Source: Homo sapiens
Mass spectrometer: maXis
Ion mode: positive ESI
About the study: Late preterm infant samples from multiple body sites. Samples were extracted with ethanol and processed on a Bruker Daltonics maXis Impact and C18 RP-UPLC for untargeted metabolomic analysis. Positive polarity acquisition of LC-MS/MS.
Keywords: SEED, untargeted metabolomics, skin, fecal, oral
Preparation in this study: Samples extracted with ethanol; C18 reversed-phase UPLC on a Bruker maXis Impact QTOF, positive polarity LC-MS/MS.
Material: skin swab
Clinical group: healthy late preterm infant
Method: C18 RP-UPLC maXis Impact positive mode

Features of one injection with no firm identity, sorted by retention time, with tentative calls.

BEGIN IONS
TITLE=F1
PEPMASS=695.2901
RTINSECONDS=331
169.100 9
253.160 20 C18H21O+
313.183 10
337.106 25
351.205 13
365.130 10
383.153 8
385.184 9
395.184 10 C22H28NaO5+
409.162 10 C22H26NaO6+
515.220 9 C26H36NaO9+
575.239 24
635.267 59 C30H44NaO13+ (C2H4O2 lost)
636.270 22
637.279 8 C30H46NaO13+ (C2H2O2 lost)
693.380 8
693.428 9
695.288 100 C32H48NaO15+ precursor
END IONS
Tentative composition C32H48NaO15+.

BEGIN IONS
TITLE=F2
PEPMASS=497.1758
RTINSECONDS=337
105.033 4 C7H5O+
133.083 4
137.096 3 C9H13O+
233.077 10 C11H14NaO4+
261.070 3
261.108 32 C13H18NaO4+
262.111 6
305.099 4
381.094 8 C19H18NaO7+
495.220 3
495.296 6
497.178 100 C25H30NaO9+ precursor
END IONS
Likely formula C25H30O9 ([M+Na]+, ion C25H30NaO9+). Likely class: Benzene and substituted derivatives.

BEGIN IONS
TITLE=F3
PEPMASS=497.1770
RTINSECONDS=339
89.062 1 C4H9O2+
133.087 2 C6H13O3+
149.056 2 C7H10NaO2+
157.082 2
215.019 2 C8H7O7+
233.078 18 C11H14NaO4+
234.080 3
261.108 17 C13H18NaO4+
262.117 2
267.051 2
283.022 1
285.062 2 C12H13O8+
369.176 1
381.094 20 C19H18NaO7+
382.095 3
383.100 1
497.178 100 C25H30NaO9+ precursor
END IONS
Likely formula C25H30O9 ([M+Na]+, ion C25H30NaO9+). Likely class: Benzene and substituted derivatives.

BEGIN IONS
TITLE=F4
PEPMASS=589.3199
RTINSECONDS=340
125.095 45 C8H13O+
171.100 23
175.096 15 C8H15O4+
189.112 44 C9H17O4+
213.112 38 C11H17O4+
227.127 100 C12H19O4+
228.131 16
337.102 22
351.214 16 C20H31O5+
365.195 17 C20H29O6+
371.214 18
383.206 48 C20H31O7+
397.217 35
401.214 52 C20H33O8+
415.229 33 C21H35O8+
553.299 21 C29H45O10+ (2 H2O lost)
558.021 19
571.308 22 C29H47O11+ (H2O lost)
END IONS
Tentative composition C29H49O12+.

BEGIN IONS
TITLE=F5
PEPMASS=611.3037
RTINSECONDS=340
189.108 6
211.094 10 C9H16NaO4+
227.129 9 C12H19O4+
267.158 6
303.111 7
337.105 7
365.137 11
399.058 5 C14H16NaO12+
423.205 18 C22H31O8+
424.205 8
437.221 9
608.345 6
609.256 5
609.339 13
611.306 100 C29H48NaO12+ precursor
END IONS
Tentative composition C29H48NaO12+.

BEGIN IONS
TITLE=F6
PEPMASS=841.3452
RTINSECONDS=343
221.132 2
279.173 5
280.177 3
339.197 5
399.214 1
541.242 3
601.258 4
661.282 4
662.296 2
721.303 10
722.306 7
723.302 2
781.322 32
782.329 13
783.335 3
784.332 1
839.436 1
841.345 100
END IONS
Losses from the precursor: C2H4O2 to 781.322, C6H12O6 to 661.282.

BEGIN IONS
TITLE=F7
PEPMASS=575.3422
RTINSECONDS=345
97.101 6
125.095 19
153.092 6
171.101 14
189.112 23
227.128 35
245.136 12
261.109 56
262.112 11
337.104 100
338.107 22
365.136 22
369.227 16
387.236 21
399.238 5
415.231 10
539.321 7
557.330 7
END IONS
Tentative composition C29H51O11+. Some main peaks are unassigned, so the spectrum may be mixed.

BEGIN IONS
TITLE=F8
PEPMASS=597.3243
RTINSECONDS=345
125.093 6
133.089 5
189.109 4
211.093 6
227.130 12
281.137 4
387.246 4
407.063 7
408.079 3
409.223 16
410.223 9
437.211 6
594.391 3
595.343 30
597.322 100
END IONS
Composition C29H50NaO11+; not identified further. A better scan would help confirm this.

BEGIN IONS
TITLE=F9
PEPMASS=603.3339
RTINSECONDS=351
125.094 39
153.092 12 C9H13O2+
171.101 27 C9H15O3+
189.111 49 C9H17O4+
227.127 100 C12H19O4+
228.133 14
245.136 17 C12H21O5+
261.109 26
365.134 69
366.135 13
379.206 14
397.223 75 C21H33O7+
398.222 13
415.231 77 C21H35O8+
416.235 14
549.306 11 C30H45O9+ (3 H2O lost)
567.319 11 C30H47O10+ (2 H2O lost)
585.326 26 C30H49O11+ (H2O lost)
END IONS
Tentative composition C30H51O12+.

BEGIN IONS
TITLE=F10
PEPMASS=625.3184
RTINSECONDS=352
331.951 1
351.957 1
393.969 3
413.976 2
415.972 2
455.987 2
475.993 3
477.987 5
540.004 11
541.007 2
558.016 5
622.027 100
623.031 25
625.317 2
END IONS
Tentative composition C30H50NaO12+. A better scan would help confirm this. Some main peaks are unassigned, so the spectrum may be mixed.

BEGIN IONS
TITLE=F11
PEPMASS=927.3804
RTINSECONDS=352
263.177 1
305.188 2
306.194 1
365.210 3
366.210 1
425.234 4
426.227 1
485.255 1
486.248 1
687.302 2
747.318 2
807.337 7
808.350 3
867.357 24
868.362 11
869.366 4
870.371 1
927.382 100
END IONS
Losses from the precursor: C2H4O2 to 867.357, C6H12O6 to 747.318.

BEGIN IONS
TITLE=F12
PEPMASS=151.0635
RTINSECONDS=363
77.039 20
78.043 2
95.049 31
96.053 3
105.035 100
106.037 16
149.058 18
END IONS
Tentative composition C6H7N4O+. A better scan would help confirm this. Some main peaks are unassigned, so the spectrum may be mixed.

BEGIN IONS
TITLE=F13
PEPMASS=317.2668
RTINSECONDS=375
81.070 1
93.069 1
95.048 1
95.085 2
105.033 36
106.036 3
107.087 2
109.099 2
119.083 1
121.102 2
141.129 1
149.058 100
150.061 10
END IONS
Composition C18H37O4+; not identified further. A better scan would help confirm this. Some main peaks are unassigned, so the spectrum may be mixed.

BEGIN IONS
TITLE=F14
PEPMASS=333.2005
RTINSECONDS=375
105.033 32 C7H5O+
106.038 2
121.028 2
149.058 100 C7H10NaO2+
150.061 10
165.054 2
179.000 4
197.010 3
215.019 5
END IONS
Tentative composition C18H30NaO4+. Another ion of the same compound would help confirm this.

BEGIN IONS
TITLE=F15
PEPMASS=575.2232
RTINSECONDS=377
149.057 3
155.106 2
233.078 4
245.142 2
261.108 60 C13H18NaO4+
262.112 12
335.219 2
337.027 2
337.104 100 C18H18NaO5+
337.229 8
338.103 23
339.110 3
365.130 15
366.136 3
399.225 2
572.023 3
573.297 2
573.337 4
END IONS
Tentative composition C31H36NaO9+.
